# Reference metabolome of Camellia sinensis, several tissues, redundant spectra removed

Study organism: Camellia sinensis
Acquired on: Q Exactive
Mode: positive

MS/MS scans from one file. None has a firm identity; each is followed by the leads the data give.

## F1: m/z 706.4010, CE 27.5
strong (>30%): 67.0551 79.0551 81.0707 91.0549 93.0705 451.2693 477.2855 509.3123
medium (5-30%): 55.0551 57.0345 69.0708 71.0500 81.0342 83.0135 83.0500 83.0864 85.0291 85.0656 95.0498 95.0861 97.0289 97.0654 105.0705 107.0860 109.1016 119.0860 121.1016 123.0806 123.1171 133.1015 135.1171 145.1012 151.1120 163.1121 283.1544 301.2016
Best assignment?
A weak lead: MGDG 25:4;O4, C34H56O14, [M+NH4]+. (p = 0.75).
Peak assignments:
- m/z 509.3123 C28H45O8+
- m/z 451.2693 C25H39O7+
- m/z 301.2016 C16H29O5+
- m/z 283.1544 C15H23O5+
- m/z 163.1121 C11H15O+
- m/z 151.1120 C10H15O+
- m/z 145.1012 C11H13+
- m/z 135.1171 C10H15+
- m/z 133.1015 C10H13+
- m/z 123.1171 C9H15+
- m/z 123.0806 C8H11O+
- m/z 121.1016 C9H13+
- m/z 119.0860 C9H11+
- m/z 109.1016 C8H13+
- m/z 107.0860 C8H11+
- m/z 105.0705 C8H9+
- m/z 97.0654 C6H9O+
- m/z 97.0289 C5H5O2+
- m/z 95.0861 C7H11+
- m/z 95.0498 C6H7O+
- m/z 93.0705 C7H9+
- m/z 91.0549 C7H7+
- m/z 85.0656 C5H9O+
- m/z 85.0291 C4H5O2+
- m/z 83.0864 C6H11+
- m/z 83.0500 C5H7O+
- m/z 83.0135 C4H3O2+
- m/z 81.0707 C6H9+
- m/z 81.0342 C5H5O+
- m/z 79.0551 C6H7+
- m/z 71.0500 C4H7O+
- m/z 69.0708 C5H9+
- m/z 67.0551 C5H7+
- m/z 57.0345 C3H5O+
- m/z 55.0551 C4H7+

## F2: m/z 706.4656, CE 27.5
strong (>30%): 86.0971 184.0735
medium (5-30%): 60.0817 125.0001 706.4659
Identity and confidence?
Ion formula C36H69NO10P+; adduct and structure open. Class: Glycerophospholipids. (p = 0.98).
Peak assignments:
- m/z 706.4659 C36H69NO10P+ precursor
- m/z 184.0735 C5H15NO4P+
- m/z 125.0001 C2H6O4P+
- m/z 86.0971 C5H12N+
- m/z 60.0817 C3H10N+

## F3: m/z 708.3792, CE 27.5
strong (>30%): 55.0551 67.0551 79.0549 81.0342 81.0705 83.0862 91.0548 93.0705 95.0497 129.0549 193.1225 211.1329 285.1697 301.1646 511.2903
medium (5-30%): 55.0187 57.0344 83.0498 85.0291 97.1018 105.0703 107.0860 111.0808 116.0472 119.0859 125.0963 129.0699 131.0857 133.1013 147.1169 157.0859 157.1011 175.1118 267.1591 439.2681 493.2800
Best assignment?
Ion C33H58NO15+, likely [M+NH4]+ of C33H54O15; structure open. (p = 0.88).
Peak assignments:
- m/z 511.2903 C27H43O9+
- m/z 301.1646 C15H25O6+
- m/z 285.1697 C15H25O5+
- m/z 267.1591 C15H23O4+
- m/z 211.1329 C12H19O3+
- m/z 193.1225 C12H17O2+
- m/z 175.1118 C12H15O+
- m/z 157.1011 C12H13+
- m/z 157.0859 C8H13O3+
- m/z 147.1169 C11H15+
- m/z 133.1013 C10H13+
- m/z 131.0857 C10H11+
- m/z 129.0699 C10H9+
- m/z 129.0549 C6H9O3+
- m/z 125.0963 C8H13O+
- m/z 119.0859 C9H11+
- m/z 111.0808 C7H11O+
- m/z 107.0860 C8H11+
- m/z 105.0703 C8H9+
- m/z 97.1018 C7H13+
- m/z 95.0497 C6H7O+
- m/z 93.0705 C7H9+
- m/z 91.0548 C7H7+
- m/z 85.0291 C4H5O2+
- m/z 83.0862 C6H11+
- m/z 83.0498 C5H7O+
- m/z 81.0705 C6H9+
- m/z 81.0342 C5H5O+
- m/z 79.0549 C6H7+
- m/z 67.0551 C5H7+
- m/z 57.0344 C3H5O+
- m/z 55.0551 C4H7+
- m/z 55.0187 C3H3O+

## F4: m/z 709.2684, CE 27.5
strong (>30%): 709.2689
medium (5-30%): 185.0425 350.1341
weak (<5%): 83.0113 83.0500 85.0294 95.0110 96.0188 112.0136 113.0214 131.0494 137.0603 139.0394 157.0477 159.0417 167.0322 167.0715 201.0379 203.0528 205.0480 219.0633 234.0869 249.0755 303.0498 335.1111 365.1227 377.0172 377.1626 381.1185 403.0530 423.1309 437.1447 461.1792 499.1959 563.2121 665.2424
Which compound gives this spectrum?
Ion formula probably C32H46NaO16+. (p = 0.86).
Peak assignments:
- m/z 709.2689 C32H46NaO16+ precursor
- m/z 665.2424 C30H42NaO15+ loss of C2H4O
- m/z 563.2121 C26H36NaO12+
- m/z 499.1959 C25H32NaO9+
- m/z 461.1792 C22H30NaO9+
- m/z 437.1447 C21H25O10+
- m/z 423.1309 C20H23O10+
- m/z 403.0530 C15H15O13+
- m/z 381.1185 C18H21O9+
- m/z 377.0172 C7H14NaO16+
- m/z 350.1341 C16H23NaO7+•
- m/z 335.1111 C15H20NaO7+
- m/z 303.0498 C15H11O7+
- m/z 249.0755 C13H13O5+
- m/z 234.0869 C11H15NaO4+•
- m/z 219.0633 C10H12NaO4+
- m/z 205.0480 C9H10NaO4+
- m/z 203.0528 C6H12NaO6+
- m/z 201.0379 C6H10NaO6+
- m/z 185.0425 C6H10NaO5+
- m/z 167.0715 C9H11O3+
- m/z 167.0322 C6H8NaO4+
- m/z 159.0417 C8H8NaO2+
- m/z 157.0477 C5H10NaO4+
- m/z 139.0394 C7H7O3+
- m/z 137.0603 C8H9O2+
- m/z 131.0494 C9H7O+
- m/z 113.0214 C3H6NaO3+
- m/z 95.0110 C3H4NaO2+
- m/z 85.0294 C4H5O2+
- m/z 83.0500 C5H7O+
- m/z 83.0113 C2H4NaO2+

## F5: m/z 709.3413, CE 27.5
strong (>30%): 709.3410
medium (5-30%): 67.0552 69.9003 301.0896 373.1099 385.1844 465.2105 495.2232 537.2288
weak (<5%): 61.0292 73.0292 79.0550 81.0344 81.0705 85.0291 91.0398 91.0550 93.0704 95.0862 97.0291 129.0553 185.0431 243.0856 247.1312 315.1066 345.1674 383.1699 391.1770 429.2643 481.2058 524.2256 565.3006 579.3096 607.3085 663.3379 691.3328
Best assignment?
Ion formula probably C34H54NaO14+. (p = 0.63).
Peak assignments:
- m/z 709.3410 C34H54NaO14+ precursor
- m/z 691.3328 C34H52NaO13+ loss of H2O
- m/z 663.3379 C33H52NaO12+ loss of CH2O2
- m/z 607.3085 C30H48NaO11+
- m/z 495.2232 C25H35O10+
- m/z 481.2058 C22H34NaO10+
- m/z 465.2105 C22H34NaO9+
- m/z 429.2643 C26H37O5+
- m/z 391.1770 C21H27O7+
- m/z 385.1844 C17H30NaO8+
- m/z 373.1099 C14H22NaO10+
- m/z 345.1674 C18H26NaO5+
- m/z 315.1066 C12H20NaO8+
- m/z 301.0896 C11H18NaO8+
- m/z 247.1312 C13H20NaO3+
- m/z 185.0431 C6H10NaO5+
- m/z 129.0553 C6H9O3+
- m/z 97.0291 C5H5O2+
- m/z 95.0862 C7H11+
- m/z 93.0704 C7H9+
- m/z 91.0550 C7H7+
- m/z 91.0398 C3H7O3+
- m/z 85.0291 C4H5O2+
- m/z 81.0705 C6H9+
- m/z 81.0344 C5H5O+
- m/z 79.0550 C6H7+
- m/z 73.0292 C3H5O2+
- m/z 67.0552 C5H7+
- m/z 61.0292 C2H5O2+

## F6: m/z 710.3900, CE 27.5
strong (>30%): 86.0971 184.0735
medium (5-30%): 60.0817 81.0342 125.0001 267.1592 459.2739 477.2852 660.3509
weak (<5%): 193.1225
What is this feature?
Small ions: 86.0971 C5H12N+, 81.0342 C5H5O+. No formula scored well. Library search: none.

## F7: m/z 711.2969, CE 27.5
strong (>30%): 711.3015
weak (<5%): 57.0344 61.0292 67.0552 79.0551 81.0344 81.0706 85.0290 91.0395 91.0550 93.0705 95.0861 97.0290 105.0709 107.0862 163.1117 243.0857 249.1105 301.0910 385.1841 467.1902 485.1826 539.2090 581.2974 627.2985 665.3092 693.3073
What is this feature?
Small ions: 107.0862 C8H11+, 97.0290 C5H5O2+, 95.0861 C7H11+, 93.0705 C7H9+, 91.0550 C7H7+, 91.0395 C3H7O3+, 85.0290 C4H5O2+, 81.0706 C6H9+. No formula scored well. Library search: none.

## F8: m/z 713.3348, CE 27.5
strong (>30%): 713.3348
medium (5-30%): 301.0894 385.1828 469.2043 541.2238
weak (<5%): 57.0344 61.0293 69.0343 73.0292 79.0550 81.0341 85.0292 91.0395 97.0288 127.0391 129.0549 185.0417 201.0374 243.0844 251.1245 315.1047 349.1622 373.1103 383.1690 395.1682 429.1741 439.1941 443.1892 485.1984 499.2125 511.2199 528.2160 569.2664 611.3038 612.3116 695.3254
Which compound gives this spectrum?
Ion formula probably C33H54NaO15+. (p = 0.63).
Peak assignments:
- m/z 713.3348 C33H54NaO15+ precursor
- m/z 695.3254 C33H52NaO14+ loss of H2O
- m/z 612.3116 C29H49NaO12+•
- m/z 611.3038 C29H48NaO12+
- m/z 511.2199 C25H35O11+
- m/z 469.2043 C21H34NaO10+
- m/z 443.1892 C19H32NaO10+
- m/z 439.1941 C20H32NaO9+
- m/z 429.1741 C18H30NaO10+
- m/z 395.1682 C18H28NaO8+
- m/z 385.1828 C17H30NaO8+
- m/z 383.1690 C17H28NaO8+
- m/z 373.1103 C14H22NaO10+
- m/z 349.1622 C17H26NaO6+
- m/z 315.1047 C12H20NaO8+
- m/z 301.0894 C11H18NaO8+
- m/z 243.0844 C9H16NaO6+
- m/z 201.0374 C6H10NaO6+
- m/z 185.0417 C6H10NaO5+
- m/z 129.0549 C6H9O3+
- m/z 127.0391 C6H7O3+
- m/z 97.0288 C5H5O2+
- m/z 91.0395 C3H7O3+
- m/z 85.0292 C4H5O2+
- m/z 81.0341 C5H5O+
- m/z 79.0550 C6H7+
- m/z 73.0292 C3H5O2+
- m/z 69.0343 C4H5O+
- m/z 61.0293 C2H5O2+
- m/z 57.0344 C3H5O+

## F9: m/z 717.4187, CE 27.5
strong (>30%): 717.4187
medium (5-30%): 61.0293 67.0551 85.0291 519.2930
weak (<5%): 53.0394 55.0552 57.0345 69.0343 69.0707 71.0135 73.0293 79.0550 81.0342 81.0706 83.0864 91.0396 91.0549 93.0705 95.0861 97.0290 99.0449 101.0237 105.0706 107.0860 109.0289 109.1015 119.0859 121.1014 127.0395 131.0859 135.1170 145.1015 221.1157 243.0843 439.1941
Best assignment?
Ion C38H62NaO11+, likely [M+Na]+ of C38H62O11; structure open. (p = 0.75).
Peak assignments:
- m/z 717.4187 C38H62NaO11+ precursor
- m/z 519.2930 C27H44NaO8+
- m/z 439.1941 C20H32NaO9+
- m/z 243.0843 C9H16NaO6+
- m/z 221.1157 C11H18NaO3+
- m/z 145.1015 C11H13+
- m/z 135.1170 C10H15+
- m/z 131.0859 C10H11+
- m/z 127.0395 C6H7O3+
- m/z 121.1014 C9H13+
- m/z 119.0859 C9H11+
- m/z 109.1015 C8H13+
- m/z 109.0289 C6H5O2+
- m/z 107.0860 C8H11+
- m/z 105.0706 C8H9+
- m/z 101.0237 C4H5O3+
- m/z 99.0449 C5H7O2+
- m/z 97.0290 C5H5O2+
- m/z 95.0861 C7H11+
- m/z 93.0705 C7H9+
- m/z 91.0549 C7H7+
- m/z 91.0396 C3H7O3+
- m/z 85.0291 C4H5O2+
- m/z 83.0864 C6H11+
- m/z 81.0706 C6H9+
- m/z 81.0342 C5H5O+
- m/z 79.0550 C6H7+
- m/z 73.0293 C3H5O2+
- m/z 71.0135 C3H3O2+
- m/z 69.0707 C5H9+
- m/z 69.0343 C4H5O+
- m/z 67.0551 C5H7+
- m/z 61.0293 C2H5O2+
- m/z 57.0345 C3H5O+
- m/z 55.0552 C4H7+
- m/z 53.0394 C4H5+

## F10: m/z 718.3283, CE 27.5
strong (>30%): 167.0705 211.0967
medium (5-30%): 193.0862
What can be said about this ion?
Ion C33H52NO16+, likely [M+NH4]+ of C33H48O16; structure open. (p = 0.70).
Peak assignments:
- m/z 211.0967 C11H15O4+
- m/z 193.0862 C11H13O3+
- m/z 167.0705 C9H11O3+

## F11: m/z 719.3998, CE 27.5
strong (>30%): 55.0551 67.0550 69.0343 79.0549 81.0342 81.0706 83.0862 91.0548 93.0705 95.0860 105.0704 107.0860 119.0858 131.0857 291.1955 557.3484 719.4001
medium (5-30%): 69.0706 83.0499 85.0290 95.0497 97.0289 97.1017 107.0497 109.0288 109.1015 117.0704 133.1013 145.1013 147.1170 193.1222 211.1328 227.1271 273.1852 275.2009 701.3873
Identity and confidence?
Neutral losses: C6H10O5 to 557.3484. Small ions: 147.1170 C11H15+, 145.1013 C11H13+, 133.1013 C10H13+, 131.0857 C10H11+, 119.0858 C9H11+, 117.0704 C9H9+, 109.1015 C8H13+, 109.0288 C6H5O2+, 107.0860 C8H11+, 107.0497 C7H7O+, 105.0704 C8H9+, 97.1017 C7H13+, 97.0289 C5H5O2+, 95.0860 C7H11+, 95.0497 C6H7O+, 93.0705 C7H9+, 91.0548 C7H7+, 85.0290 C4H5O2+, 83.0862 C6H11+, 83.0499 C5H7O+, 81.0706 C6H9+, 81.0342 C5H5O+, 79.0549 C6H7+, 69.0706 C5H9+, 69.0343 C4H5O+. No formula scored well. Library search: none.

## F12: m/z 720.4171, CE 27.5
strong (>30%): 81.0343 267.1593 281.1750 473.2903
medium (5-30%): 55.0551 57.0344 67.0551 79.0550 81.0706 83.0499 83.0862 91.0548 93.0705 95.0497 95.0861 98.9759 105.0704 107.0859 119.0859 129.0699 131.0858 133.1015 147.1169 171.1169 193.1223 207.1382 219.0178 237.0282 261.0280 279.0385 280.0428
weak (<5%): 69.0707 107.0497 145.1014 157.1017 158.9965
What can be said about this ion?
Ion formula probably C35H62NO14+. (p = 0.81).
Peak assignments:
- m/z 281.1750 C16H25O4+
- m/z 279.0385 C12H9NO7+•
- m/z 267.1593 C15H23O4+
- m/z 237.0282 C10H7NO6+•
- m/z 207.1382 C13H19O2+
- m/z 193.1223 C12H17O2+
- m/z 171.1169 C13H15+
- m/z 157.1017 C12H13+
- m/z 147.1169 C11H15+
- m/z 145.1014 C11H13+
- m/z 133.1015 C10H13+
- m/z 131.0858 C10H11+
- m/z 129.0699 C10H9+
- m/z 119.0859 C9H11+
- m/z 107.0859 C8H11+
- m/z 107.0497 C7H7O+
- m/z 105.0704 C8H9+
- m/z 95.0861 C7H11+
- m/z 95.0497 C6H7O+
- m/z 93.0705 C7H9+
- m/z 91.0548 C7H7+
- m/z 83.0862 C6H11+
- m/z 83.0499 C5H7O+
- m/z 81.0706 C6H9+
- m/z 81.0343 C5H5O+
- m/z 79.0550 C6H7+
- m/z 69.0707 C5H9+
- m/z 67.0551 C5H7+
- m/z 57.0344 C3H5O+
- m/z 55.0551 C4H7+

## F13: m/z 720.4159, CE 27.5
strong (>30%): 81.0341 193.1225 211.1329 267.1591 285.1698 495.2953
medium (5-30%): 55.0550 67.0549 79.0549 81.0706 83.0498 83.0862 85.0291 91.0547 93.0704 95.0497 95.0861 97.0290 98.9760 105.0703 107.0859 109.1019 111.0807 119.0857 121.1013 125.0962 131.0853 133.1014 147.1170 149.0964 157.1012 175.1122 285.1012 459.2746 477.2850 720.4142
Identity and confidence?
Small ions: 157.1012 C12H13+, 149.0964 C10H13O+, 147.1170 C11H15+, 133.1014 C10H13+, 131.0853 C10H11+, 125.0962 C8H13O+, 121.1013 C9H13+, 119.0857 C9H11+, 111.0807 C7H11O+, 109.1019 C8H13+, 107.0859 C8H11+, 105.0703 C8H9+, 97.0290 C5H5O2+, 95.0861 C7H11+, 95.0497 C6H7O+, 93.0704 C7H9+, 91.0547 C7H7+, 85.0291 C4H5O2+, 83.0862 C6H11+, 83.0498 C5H7O+, 81.0706 C6H9+, 81.0341 C5H5O+, 79.0549 C6H7+, 67.0549 C5H7+. No formula scored well. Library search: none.

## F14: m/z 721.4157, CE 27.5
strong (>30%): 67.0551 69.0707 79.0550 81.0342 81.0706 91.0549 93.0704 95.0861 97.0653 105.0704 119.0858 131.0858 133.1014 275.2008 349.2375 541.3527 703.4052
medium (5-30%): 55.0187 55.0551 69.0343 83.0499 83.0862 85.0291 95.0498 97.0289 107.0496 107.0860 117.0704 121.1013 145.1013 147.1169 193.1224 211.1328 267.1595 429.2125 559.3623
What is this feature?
Ion C39H61O12+, likely [M+H]+ of C39H60O12; structure open. (p = 0.75).
Peak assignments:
- m/z 703.4052 C39H59O11+ loss of H2O
- m/z 559.3623 C33H51O7+
- m/z 541.3527 C33H49O6+
- m/z 429.2125 C21H33O9+
- m/z 349.2375 C21H33O4+
- m/z 275.2008 C18H27O2+
- m/z 267.1595 C15H23O4+
- m/z 211.1328 C12H19O3+
- m/z 193.1224 C12H17O2+
- m/z 147.1169 C11H15+
- m/z 145.1013 C11H13+
- m/z 133.1014 C10H13+
- m/z 131.0858 C10H11+
- m/z 121.1013 C9H13+
- m/z 119.0858 C9H11+
- m/z 117.0704 C9H9+
- m/z 107.0860 C8H11+
- m/z 107.0496 C7H7O+
- m/z 105.0704 C8H9+
- m/z 97.0653 C6H9O+
- m/z 97.0289 C5H5O2+
- m/z 95.0861 C7H11+
- m/z 95.0498 C6H7O+
- m/z 93.0704 C7H9+
- m/z 91.0549 C7H7+
- m/z 85.0291 C4H5O2+
- m/z 83.0862 C6H11+
- m/z 83.0499 C5H7O+
- m/z 81.0706 C6H9+
- m/z 81.0342 C5H5O+
- m/z 79.0550 C6H7+
- m/z 69.0707 C5H9+
- m/z 69.0343 C4H5O+
- m/z 67.0551 C5H7+
- m/z 55.0551 C4H7+
- m/z 55.0187 C3H3O+

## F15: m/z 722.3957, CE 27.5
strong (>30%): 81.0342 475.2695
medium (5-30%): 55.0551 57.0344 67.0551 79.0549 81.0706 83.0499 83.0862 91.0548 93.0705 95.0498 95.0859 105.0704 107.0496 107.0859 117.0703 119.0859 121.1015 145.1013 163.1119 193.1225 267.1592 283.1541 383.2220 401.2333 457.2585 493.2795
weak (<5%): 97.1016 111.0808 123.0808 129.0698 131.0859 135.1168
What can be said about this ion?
Ion formula probably C34H60NO15+. (p = 0.63).
Peak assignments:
- m/z 383.2220 C24H31O4+
- m/z 283.1541 C15H23O5+
- m/z 267.1592 C15H23O4+
- m/z 193.1225 C12H17O2+
- m/z 163.1119 C11H15O+
- m/z 145.1013 C11H13+
- m/z 135.1168 C10H15+
- m/z 131.0859 C10H11+
- m/z 129.0698 C10H9+
- m/z 123.0808 C8H11O+
- m/z 121.1015 C9H13+
- m/z 119.0859 C9H11+
- m/z 117.0703 C9H9+
- m/z 111.0808 C7H11O+
- m/z 107.0859 C8H11+
- m/z 107.0496 C7H7O+
- m/z 105.0704 C8H9+
- m/z 97.1016 C7H13+
- m/z 95.0859 C7H11+
- m/z 95.0498 C6H7O+
- m/z 93.0705 C7H9+
- m/z 91.0548 C7H7+
- m/z 83.0862 C6H11+
- m/z 83.0499 C5H7O+
- m/z 81.0706 C6H9+
- m/z 81.0342 C5H5O+
- m/z 79.0549 C6H7+
- m/z 67.0551 C5H7+
- m/z 57.0344 C3H5O+
- m/z 55.0551 C4H7+

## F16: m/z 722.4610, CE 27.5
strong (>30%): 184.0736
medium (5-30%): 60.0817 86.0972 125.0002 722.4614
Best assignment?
Likely the lipid PC 28:2;O3 (C36H68NO11P, [M+H]+). (p = 0.70).
Peak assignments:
- m/z 722.4614 C36H69NO11P+ precursor
- m/z 184.0736 C5H15NO4P+
- m/z 125.0002 C2H6O4P+
- m/z 86.0972 C5H12N+
- m/z 60.0817 C3H10N+
